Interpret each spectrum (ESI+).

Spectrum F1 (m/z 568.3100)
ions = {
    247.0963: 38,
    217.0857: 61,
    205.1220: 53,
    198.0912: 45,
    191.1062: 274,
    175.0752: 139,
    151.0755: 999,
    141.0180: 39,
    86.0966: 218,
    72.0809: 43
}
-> Tentative composition C29H46NO10+. Retention time: 316 s.
Assigned peaks: m/z 217.0857 C13H13O3+; m/z 205.1220 C13H17O2+; m/z 198.0912 C13H12NO+; m/z 191.1062 C12H15O2+; m/z 175.0752 C11H11O2+; m/z 151.0755 C9H11O2+

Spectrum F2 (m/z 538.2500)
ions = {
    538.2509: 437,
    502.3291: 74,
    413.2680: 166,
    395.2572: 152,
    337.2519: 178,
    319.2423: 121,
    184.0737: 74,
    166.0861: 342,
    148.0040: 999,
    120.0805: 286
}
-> Small ions: 120.0805 C8H10N+. No formula scored well. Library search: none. Retention time: 320 s.

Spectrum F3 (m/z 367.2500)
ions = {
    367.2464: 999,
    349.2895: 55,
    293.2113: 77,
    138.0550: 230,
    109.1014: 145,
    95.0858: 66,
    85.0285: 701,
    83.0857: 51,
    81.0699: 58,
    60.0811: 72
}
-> Small ions: 138.0550 C7H8NO2+, 109.1014 C8H13+, 95.0858 C7H11+, 85.0285 C4H5O2+, 83.0857 C6H11+, 81.0699 C6H9+, 60.0811 C3H10N+. No formula scored well. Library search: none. Retention time: 320 s.

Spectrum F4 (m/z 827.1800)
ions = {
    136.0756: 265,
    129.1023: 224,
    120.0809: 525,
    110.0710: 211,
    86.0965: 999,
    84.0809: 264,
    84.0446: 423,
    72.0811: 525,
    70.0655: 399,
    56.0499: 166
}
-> Small ions: 136.0756 C8H10NO+, 120.0809 C8H10N+, 110.0710 C5H8N3+, 86.0965 C5H12N+, 84.0809 C5H10N+, 84.0446 C4H6NO+, 72.0811 C4H10N+, 70.0655 C4H8N+, 56.0499 C3H6N+. No formula scored well. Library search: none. Retention time: 324 s.

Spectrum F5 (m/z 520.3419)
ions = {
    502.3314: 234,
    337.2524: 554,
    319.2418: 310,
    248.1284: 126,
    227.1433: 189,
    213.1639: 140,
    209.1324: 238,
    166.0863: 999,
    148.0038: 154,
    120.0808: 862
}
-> [M+H-2H2O]+ of C33H49NO6, probably Phe-CA, CC(CCC(=O)NC(Cc1ccccc1)C(=O)O)C1CCC2C3C(O)CC4CC(O)CCC4(C)C3CC(O)C12C. Class: Steroids and steroid derivatives. Retention time: 313 s.
Assigned peaks: m/z 502.3314 C33H44NO3+ (loss of H2O); m/z 337.2524 C24H33O+; m/z 319.2418 C24H31+; m/z 248.1284 C14H18NO3+ (piece *C(C)CCC(=O)NC(Cc1ccccc1)C(=O)O); m/z 227.1433 C16H19O+; m/z 213.1639 C16H21+; m/z 209.1324 C16H17+; m/z 166.0863 C9H12NO2+ (piece *NC(Cc1ccccc1)C(=O)O); m/z 120.0808 C8H10N+ phenylalanine immonium
Possible structures for C33H49NO6 [M+H-2H2O]+ (probability): Phe-CA, CC(CCC(=O)NC(Cc1ccccc1)C(=O)O)C1CCC2C3C(O)CC4CC(O)CCC4(C)C3CC(O)C12C: 0.86; something else: 0.14

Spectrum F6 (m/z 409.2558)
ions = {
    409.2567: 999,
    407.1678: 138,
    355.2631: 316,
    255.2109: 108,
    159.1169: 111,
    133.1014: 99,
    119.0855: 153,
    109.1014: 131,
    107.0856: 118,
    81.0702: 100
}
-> Tentative composition C21H38NaO6+. Another ion of the same compound would help confirm this. Retention time: 317 s.
Assigned peaks: m/z 409.2567 C21H38NaO6+ (precursor); m/z 255.2109 C19H27+; m/z 159.1169 C12H15+; m/z 133.1014 C10H13+; m/z 119.0855 C9H11+; m/z 109.1014 C8H13+; m/z 107.0856 C8H11+; m/z 81.0702 C6H9+

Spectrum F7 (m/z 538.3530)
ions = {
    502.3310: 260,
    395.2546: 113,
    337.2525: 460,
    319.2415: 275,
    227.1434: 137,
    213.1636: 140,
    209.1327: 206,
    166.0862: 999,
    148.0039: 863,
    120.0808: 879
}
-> Tentatively Phe-CA, CC(CCC(=O)NC(Cc1ccccc1)C(=O)O)C1CCC2C3C(O)CC4CC(O)CCC4(C)C3CC(O)C12C or a related isomer (C33H49NO6, [M+H-H2O]+). Class: Steroids and steroid derivatives. Retention time: 315 s.
Assigned peaks: m/z 502.3310 C33H44NO3+ (loss of 2 H2O); m/z 337.2525 C24H33O+; m/z 319.2415 C24H31+; m/z 227.1434 C16H19O+; m/z 213.1636 C16H21+; m/z 209.1327 C16H17+; m/z 166.0862 C9H12NO2+; m/z 120.0808 C8H10N+
Possible structures for C33H49NO6 [M+H-H2O]+ (probability): Phe-CA, CC(CCC(=O)NC(Cc1ccccc1)C(=O)O)C1CCC2C3C(O)CC4CC(O)CCC4(C)C3CC(O)C12C: 0.17; something else: 0.83

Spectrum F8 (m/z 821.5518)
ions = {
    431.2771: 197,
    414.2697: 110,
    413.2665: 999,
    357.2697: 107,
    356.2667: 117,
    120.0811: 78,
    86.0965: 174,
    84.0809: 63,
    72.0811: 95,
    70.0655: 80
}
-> Small ions: 120.0811 C8H10N+, 86.0965 C5H12N+, 84.0809 C5H10N+, 72.0811 C4H10N+, 70.0655 C4H8N+. No formula scored well. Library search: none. Retention time: 319 s.

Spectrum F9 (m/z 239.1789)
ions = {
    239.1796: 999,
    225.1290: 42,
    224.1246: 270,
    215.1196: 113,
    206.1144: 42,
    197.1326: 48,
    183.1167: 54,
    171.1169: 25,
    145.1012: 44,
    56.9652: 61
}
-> Losses from the precursor: C3H6 to 197.1326, C4H8 to 183.1167. Small ions: 171.1169 C13H15+, 145.1012 C11H13+. No formula scored well. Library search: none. Retention time: 315 s.

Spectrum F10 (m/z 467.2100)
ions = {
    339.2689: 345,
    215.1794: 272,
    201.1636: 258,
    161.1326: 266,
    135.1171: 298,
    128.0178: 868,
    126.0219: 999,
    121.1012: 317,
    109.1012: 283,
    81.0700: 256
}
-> Small ions: 161.1326 C12H17+, 135.1171 C10H15+, 121.1012 C9H13+, 109.1012 C8H13+, 81.0700 C6H9+. No formula scored well. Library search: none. Retention time: 324 s.

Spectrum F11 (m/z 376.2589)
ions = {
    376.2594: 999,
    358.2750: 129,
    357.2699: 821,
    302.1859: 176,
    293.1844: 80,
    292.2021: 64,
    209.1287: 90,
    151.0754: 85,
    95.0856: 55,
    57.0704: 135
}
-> Tentative composition C21H34N3O3+. Retention time: 313 s.

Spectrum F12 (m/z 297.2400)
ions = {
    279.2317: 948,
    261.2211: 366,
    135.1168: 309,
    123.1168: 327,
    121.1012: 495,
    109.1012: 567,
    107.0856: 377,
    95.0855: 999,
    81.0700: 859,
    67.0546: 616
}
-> Small ions: 95.0855 C7H11+, 81.0700 C6H9+, 67.0546 C5H7+. No formula scored well. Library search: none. Retention time: 314 s.

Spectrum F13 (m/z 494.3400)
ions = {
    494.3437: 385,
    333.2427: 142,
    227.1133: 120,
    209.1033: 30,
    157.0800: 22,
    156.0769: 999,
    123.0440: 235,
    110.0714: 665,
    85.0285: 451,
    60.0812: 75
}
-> Small ions: 156.0769 C6H10N3O2+, 123.0440 C7H7O2+, 110.0714 C5H8N3+, 85.0285 C4H5O2+, 60.0812 C3H10N+. Candidate ion formulas, none certain: C27H48N3O3S+, score 0.10. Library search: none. Retention time: 314 s.

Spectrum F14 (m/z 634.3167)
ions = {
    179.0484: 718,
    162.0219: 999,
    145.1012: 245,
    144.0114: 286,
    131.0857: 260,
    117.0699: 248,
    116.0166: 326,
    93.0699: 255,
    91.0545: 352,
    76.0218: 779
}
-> Tentatively CCCCCCCCCC=CC=CC=C(C=CC=CC=CC(=O)O)NC(CCC(=O)NC(CS)C(=O)NCC(=O)O)C(=O)O or a related isomer (C32H47N3O8S, [M+H]+). Class: Carboxylic acids and derivatives. Retention time: 322 s.
Assigned peaks: m/z 162.0219 C5H8NO3S+; m/z 145.1012 C11H13+; m/z 144.0114 C5H6NO2S+; m/z 131.0857 C10H11+; m/z 117.0699 C9H9+; m/z 116.0166 C4H6NOS+; m/z 93.0699 C7H9+; m/z 91.0545 C7H7+; m/z 76.0218 C2H6NS+
Possible structures for C32H47N3O8S [M+H]+ (probability): CCCCCCC(CCC=CC=CC=CC=CC=CC=CC(=O)O)NC(CCC(=O)NC(CS)C(=O)NCC(=O)O)C(=O)O: 0.07; CCCCCCCCCC=CC=CC=C(C=CC=CC=CC(=O)O)NC(CCC(=O)NC(CS)C(=O)NCC(=O)O)C(=O)O: 0.06; CCCCCCC(CCC=CC=CC=CC=CC=CC=CC(=O)O)N(CC(=O)O)C(=O)C(CS)NC(=O)CCC(N)C(=O)O: 0.05; CCCCCCCCCC=CC=CC=C(C=CC=CC=CC(=O)O)N(CC(=O)O)C(=O)C(CS)NC(=O)CCC(N)C(=O)O: 0.03; something else: 0.79

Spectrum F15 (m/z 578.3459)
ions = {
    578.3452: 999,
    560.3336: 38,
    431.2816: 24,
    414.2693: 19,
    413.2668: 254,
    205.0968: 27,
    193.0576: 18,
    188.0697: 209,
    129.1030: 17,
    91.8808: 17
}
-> [M+Na]+ of C33H49NO6; probably Phe-CA, CC(CCC(=O)NC(Cc1ccccc1)C(=O)O)C1CCC2C3C(O)CC4CC(O)CCC4(C)C3CC(O)C12C or a near isomer. Class: Steroids and steroid derivatives. A better scan would help confirm this. Retention time: 314 s.
Assigned peaks: m/z 578.3452 C33H49NNaO6+ (precursor); m/z 560.3336 C33H47NNaO5+ (loss of H2O); m/z 413.2668 C24H38NaO4+; m/z 188.0697 C11H10NO2+
Possible structures for C33H49NO6 [M+Na]+ (probability): Phe-CA, CC(CCC(=O)NC(Cc1ccccc1)C(=O)O)C1CCC2C3C(O)CC4CC(O)CCC4(C)C3CC(O)C12C: 0.10; something else: 0.90

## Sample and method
Source: Mus musculus
Mass spectrometer: Q Exactive
Study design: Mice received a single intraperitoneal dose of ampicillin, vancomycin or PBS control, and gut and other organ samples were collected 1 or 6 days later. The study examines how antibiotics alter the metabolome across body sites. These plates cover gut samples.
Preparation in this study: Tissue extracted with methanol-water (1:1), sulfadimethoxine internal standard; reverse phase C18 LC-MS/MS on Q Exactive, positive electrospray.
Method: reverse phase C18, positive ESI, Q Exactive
Material: jejunum
Extract: methanol-water (1:1)
Project: ABX 3D Mouse Plates 1-16
Accession: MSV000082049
